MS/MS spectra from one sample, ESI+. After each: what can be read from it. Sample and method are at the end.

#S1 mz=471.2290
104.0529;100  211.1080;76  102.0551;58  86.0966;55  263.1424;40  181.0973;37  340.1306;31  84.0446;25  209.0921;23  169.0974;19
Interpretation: Low-mass fragments fit 169.0974 C8H13N2O2+, 102.0551 C4H8NO2+, 86.0966 C5H12N+, 84.0446 C4H6NO+. Possible markers: 86.0966 (leucine or isoleucine immonium), 84.0446 (glutamate or glutamine fragment). Formula: undetermined. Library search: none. RT 156 s.

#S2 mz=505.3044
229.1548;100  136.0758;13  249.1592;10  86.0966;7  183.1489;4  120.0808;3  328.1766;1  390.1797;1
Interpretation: [M+H]+ of C26H40N4O6; a weak lead is CCC(C)C(NC(=O)C1CCCN1C(=O)C(NC(=O)C(N)Cc1ccc(O)cc1)C(C)CC)C(=O)O or something close to it. RT 156 s.
Peaks: m/z 86.0966 C5H12N+ | m/z 136.0758 C8H10NO+ | m/z 229.1548 C11H21N2O3+ | m/z 249.1592 C14H21N2O2+
Possible structures for C26H40N4O6 [M+H]+ (probability): CCC(C)C(NC(=O)C1CCCN1C(=O)C(NC(=O)C(N)Cc1ccc(O)cc1)C(C)CC)C(=O)O, p=0.38 | CCC(C)C(NC(=O)C1CCCN1C(=O)C(CC(C)C)NC(=O)C(N)Cc1ccc(O)cc1)C(=O)O (in silico), p=0.03 | CCC(C)C(NC(=O)C(N)Cc1ccc(O)cc1)C(=O)N1CCCC1C(=O)NC(CC(C)C)C(=O)O (in silico), p=0.03 | something else, p=0.56

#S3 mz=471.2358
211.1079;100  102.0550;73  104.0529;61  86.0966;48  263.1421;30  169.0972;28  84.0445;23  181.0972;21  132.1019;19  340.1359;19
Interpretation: Low-mass fragments fit 169.0972 C8H13N2O2+, 132.1019 C6H14NO2+, 102.0550 C4H8NO2+, 86.0966 C5H12N+, 84.0445 C4H6NO+. Possible markers: 86.0966 (leucine or isoleucine immonium), 84.0445 (glutamate or glutamine fragment). Formula: undetermined. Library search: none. RT 157 s.

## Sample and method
Species: Bacillus subtilis
Acquired on: Q Exactive
Time: 96 h
Genotype: wild type
Medium: LB agar
Title: Pseud Bac timecourse 2
MassIVE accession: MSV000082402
